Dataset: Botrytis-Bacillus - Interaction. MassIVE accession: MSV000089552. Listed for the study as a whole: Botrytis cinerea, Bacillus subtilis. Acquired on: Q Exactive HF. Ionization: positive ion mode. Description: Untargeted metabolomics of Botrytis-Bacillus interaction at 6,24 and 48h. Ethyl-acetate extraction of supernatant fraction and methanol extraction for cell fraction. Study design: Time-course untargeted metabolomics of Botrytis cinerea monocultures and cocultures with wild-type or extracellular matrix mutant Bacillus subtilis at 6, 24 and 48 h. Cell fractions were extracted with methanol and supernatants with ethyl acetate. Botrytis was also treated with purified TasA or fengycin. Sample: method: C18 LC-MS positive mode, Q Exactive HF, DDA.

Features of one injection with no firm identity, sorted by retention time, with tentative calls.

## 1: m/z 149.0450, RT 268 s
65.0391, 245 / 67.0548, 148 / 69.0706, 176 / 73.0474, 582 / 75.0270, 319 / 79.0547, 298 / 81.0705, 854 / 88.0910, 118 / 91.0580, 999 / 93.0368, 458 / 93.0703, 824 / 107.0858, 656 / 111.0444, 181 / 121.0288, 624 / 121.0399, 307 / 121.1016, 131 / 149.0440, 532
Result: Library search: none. No formula scored well. Fragments with one fitting formula: 111.0444 C6H7O2+, 79.0547 C6H7+.

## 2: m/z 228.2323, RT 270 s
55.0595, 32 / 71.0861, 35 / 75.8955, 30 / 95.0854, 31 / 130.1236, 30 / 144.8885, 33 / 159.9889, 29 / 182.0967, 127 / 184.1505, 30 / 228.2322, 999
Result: Ion formula probably C14H30NO+.

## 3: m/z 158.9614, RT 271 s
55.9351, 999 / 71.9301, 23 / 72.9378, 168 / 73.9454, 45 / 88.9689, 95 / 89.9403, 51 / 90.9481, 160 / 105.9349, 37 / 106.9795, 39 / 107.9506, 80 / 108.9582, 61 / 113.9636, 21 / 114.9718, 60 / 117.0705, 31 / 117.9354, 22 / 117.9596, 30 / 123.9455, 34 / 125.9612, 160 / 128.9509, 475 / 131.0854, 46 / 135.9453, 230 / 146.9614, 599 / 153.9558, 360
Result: Likely inorganic or metal-containing ion. Confidence 0.80.

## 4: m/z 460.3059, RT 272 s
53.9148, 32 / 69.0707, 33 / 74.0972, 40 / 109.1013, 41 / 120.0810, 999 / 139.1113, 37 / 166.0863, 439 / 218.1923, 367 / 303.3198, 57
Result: Ion C27H42NO5+, likely [M+H]+ of C27H41NO5; structure open. Confidence 0.84.
Assigned peaks: 166.0863 C9H12NO2+; 120.0810 C8H10N+; 109.1013 C8H13+; 74.0972 C4H12N+

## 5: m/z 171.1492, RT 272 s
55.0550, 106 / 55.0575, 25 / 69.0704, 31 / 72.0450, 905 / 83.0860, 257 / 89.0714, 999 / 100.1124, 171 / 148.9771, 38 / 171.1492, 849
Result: Ion C9H19N2O+, likely [M+H]+ of C9H18N2O; structure open. Confidence 0.90.
Assigned peaks: 171.1492 C9H19N2O+ precursor; 100.1124 C6H14N+ (C3H5NO lost); 89.0714 C3H9N2O+ (C6H10 lost); 83.0860 C6H11+ (C3H8N2O lost); 72.0450 C3H6NO+ (C6H13N lost); 55.0550 C4H7+
Possible structures for C9H18N2O [M+H]+ (probability): 3-Cyclohexyl-1,1-dimethylurea, CN(C)C(=O)NC1CCCCC1 28%; not listed 72%

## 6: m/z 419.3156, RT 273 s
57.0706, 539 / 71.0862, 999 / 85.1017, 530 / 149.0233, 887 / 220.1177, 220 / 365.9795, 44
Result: Ion C26H43O4+, likely [M+H]+ of C26H42O4; structure open. Class: Benzene and substituted derivatives. Confidence 0.97.
Assigned peaks: 149.0233 C8H5O3+; 85.1017 C6H13+; 71.0862 C5H11+; 57.0706 C4H9+
Possible structures for C26H42O4 [M+H]+ (probability): Diisononyl phthalate, CC(C)CCCCCCOC(=O)c1ccccc1C(=O)OCCCCCCC(C)C 30%; Bis(3,5,5-trimethylhexyl) phthalate, CC(CCOC(=O)c1ccccc1C(=O)OCCC(C)CC(C)(C)C)CC(C)(C)C 5%; bis(2,4-dimethylheptyl) benzene-1,2-dicarboxylate, CCCC(C)CC(C)COC(=O)c1ccccc1C(=O)OCC(C)CC(C)CCC 3%; not listed 62%

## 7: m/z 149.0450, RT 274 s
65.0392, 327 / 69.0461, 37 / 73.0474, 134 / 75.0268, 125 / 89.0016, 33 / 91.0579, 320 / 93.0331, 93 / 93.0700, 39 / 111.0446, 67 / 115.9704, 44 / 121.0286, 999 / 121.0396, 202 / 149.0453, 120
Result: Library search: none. No formula scored well. Fragments with one fitting formula: 121.0396 C6H5N2O+, 111.0446 C6H7O2+.

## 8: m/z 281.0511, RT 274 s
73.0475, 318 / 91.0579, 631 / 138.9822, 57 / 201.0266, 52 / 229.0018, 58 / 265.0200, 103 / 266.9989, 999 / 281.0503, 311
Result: Likely siloxane background ion. Confidence 0.95.

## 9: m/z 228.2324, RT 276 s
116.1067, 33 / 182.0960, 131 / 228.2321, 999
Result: Ion formula probably C14H30NO+. This scan alone may not settle the call.

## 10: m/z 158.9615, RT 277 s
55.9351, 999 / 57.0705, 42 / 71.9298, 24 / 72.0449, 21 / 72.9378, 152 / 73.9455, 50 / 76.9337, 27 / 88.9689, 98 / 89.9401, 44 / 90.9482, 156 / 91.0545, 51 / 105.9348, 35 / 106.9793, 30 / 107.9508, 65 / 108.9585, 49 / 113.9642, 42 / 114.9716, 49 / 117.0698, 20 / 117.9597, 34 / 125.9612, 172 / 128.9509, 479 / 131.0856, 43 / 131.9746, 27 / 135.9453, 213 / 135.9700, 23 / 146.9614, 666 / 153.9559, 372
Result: Likely inorganic or metal-containing ion. Confidence 0.80.

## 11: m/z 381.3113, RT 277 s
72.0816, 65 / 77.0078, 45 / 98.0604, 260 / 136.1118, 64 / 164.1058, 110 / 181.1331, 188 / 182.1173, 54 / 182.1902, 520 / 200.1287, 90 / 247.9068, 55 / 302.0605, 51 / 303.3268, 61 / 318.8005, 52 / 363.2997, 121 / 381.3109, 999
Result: Ion C22H41N2O3+, likely [M+H]+ of C22H40N2O3; structure open. Confidence 0.85.
Assigned peaks: 381.3109 C22H41N2O3+ precursor; 200.1287 C10H18NO3+; 182.1902 C12H24N+; 182.1173 C10H16NO2+; 181.1331 C10H17N2O+; 136.1118 C9H14N+; 98.0604 C5H8NO+; 72.0816 C4H10N+
Possible structures for C22H40N2O3 [M+H]+ (probability): CC1(C)CC2(CC(C)(C)N1O)OC1(CCCCCCCCCCC1)NC2=O 29%; CC1(C)CC2(CC(C)(CO)N1)OC1(CCCCCCCCCCC1)NC2=O (in silico) 4%; not listed 67%

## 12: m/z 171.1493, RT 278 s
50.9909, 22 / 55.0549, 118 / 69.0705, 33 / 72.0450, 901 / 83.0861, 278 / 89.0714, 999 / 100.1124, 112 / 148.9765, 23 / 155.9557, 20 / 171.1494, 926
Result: Ion C9H19N2O+, likely [M+H]+ of C9H18N2O; structure open. Confidence 0.90.
Assigned peaks: 171.1494 C9H19N2O+ precursor; 100.1124 C6H14N+ (C3H5NO lost); 89.0714 C3H9N2O+ (C6H10 lost); 83.0861 C6H11+ (C3H8N2O lost); 72.0450 C3H6NO+ (C6H13N lost); 55.0549 C4H7+
Possible structures for C9H18N2O [M+H]+ (probability): 3-Cyclohexyl-1,1-dimethylurea, CN(C)C(=O)NC1CCCCC1 28%; not listed 72%

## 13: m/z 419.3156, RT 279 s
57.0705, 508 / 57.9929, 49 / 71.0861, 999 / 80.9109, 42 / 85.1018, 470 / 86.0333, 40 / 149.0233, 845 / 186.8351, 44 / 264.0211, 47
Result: Ion C26H43O4+, likely [M+H]+ of C26H42O4; structure open. Class: Benzene and substituted derivatives. Confidence 0.97.
Assigned peaks: 149.0233 C8H5O3+; 85.1018 C6H13+; 71.0861 C5H11+; 57.0705 C4H9+
Possible structures for C26H42O4 [M+H]+ (probability): Diisononyl phthalate, CC(C)CCCCCCOC(=O)c1ccccc1C(=O)OCCCCCCC(C)C 30%; Bis(3,5,5-trimethylhexyl) phthalate, CC(CCOC(=O)c1ccccc1C(=O)OCCC(C)CC(C)(C)C)CC(C)(C)C 5%; bis(2,4-dimethylheptyl) benzene-1,2-dicarboxylate, CCCC(C)CC(C)COC(=O)c1ccccc1C(=O)OCC(C)CC(C)CCC 3%; not listed 62%

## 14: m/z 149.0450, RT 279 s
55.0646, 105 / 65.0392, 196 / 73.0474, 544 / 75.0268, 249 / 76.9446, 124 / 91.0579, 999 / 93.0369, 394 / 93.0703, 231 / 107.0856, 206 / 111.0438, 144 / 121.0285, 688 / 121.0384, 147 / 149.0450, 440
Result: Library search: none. No formula scored well. Fragments with one fitting formula: 111.0438 C6H7O2+.

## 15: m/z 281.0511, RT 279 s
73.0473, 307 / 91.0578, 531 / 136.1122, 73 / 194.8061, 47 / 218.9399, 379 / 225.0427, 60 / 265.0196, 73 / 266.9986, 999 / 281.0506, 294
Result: Likely siloxane background ion. Confidence 0.95.

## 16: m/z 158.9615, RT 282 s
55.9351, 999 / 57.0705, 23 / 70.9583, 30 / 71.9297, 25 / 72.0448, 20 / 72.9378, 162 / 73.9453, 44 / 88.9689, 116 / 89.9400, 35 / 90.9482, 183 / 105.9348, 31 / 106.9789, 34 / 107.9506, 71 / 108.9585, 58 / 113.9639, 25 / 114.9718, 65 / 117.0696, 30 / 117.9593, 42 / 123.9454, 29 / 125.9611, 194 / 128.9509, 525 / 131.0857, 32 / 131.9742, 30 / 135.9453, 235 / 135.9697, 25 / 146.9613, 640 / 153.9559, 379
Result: Likely inorganic or metal-containing ion. Confidence 0.80.
